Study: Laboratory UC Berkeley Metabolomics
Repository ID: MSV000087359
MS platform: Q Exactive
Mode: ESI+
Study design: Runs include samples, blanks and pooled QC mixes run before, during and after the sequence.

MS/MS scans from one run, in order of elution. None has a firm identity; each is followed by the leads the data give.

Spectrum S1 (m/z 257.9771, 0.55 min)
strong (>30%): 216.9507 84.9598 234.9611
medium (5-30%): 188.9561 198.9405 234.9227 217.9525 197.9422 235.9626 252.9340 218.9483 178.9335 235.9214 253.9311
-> Reads as inorganic or metal-containing ion.

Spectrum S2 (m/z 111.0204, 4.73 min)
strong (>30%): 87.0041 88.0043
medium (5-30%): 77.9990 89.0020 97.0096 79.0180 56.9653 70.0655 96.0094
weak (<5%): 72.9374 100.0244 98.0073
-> Unknown.

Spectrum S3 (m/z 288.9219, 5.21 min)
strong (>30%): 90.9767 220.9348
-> Reads as inorganic or metal-containing ion.

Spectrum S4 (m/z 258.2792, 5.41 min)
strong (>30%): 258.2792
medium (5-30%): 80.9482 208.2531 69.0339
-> The ion is C16H36NO+. A better scan would help confirm this.

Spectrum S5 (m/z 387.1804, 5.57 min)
strong (>30%): 105.0700 [C8H9+]
medium (5-30%): 89.0597 133.0864 106.0733 371.2291 357.7614 116.0534 151.9668 121.0652 [C8H9O+] 126.1620
weak (<5%): 238.9949 119.8585 260.8875 200.7693
-> Tentative composition C22H27O6+. Another ion of the same compound would help confirm this.

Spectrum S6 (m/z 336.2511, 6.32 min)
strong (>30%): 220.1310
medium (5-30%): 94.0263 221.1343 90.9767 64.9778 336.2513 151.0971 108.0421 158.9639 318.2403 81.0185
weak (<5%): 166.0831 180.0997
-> Ranked ion formulas (unconfirmed): C15H34N3O5+ (62% of fragment height).

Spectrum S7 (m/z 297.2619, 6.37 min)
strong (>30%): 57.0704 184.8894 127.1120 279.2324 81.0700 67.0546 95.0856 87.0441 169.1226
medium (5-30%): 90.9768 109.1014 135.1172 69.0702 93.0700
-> Tentative composition C18H34NO2+. The selected precursor is its M+1 isotope peak.

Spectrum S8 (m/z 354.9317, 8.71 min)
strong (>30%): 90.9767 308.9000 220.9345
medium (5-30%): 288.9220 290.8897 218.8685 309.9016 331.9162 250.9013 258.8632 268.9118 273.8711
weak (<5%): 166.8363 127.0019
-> Reads as inorganic or metal-containing ion.

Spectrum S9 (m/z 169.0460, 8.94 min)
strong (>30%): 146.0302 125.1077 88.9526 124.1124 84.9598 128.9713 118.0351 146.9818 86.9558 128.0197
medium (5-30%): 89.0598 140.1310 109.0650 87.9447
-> Small ions: 89.0598 C4H9O2+.

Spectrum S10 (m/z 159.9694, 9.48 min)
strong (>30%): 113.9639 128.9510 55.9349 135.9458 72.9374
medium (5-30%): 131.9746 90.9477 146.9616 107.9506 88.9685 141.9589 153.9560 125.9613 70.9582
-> Reads as inorganic or metal-containing ion.
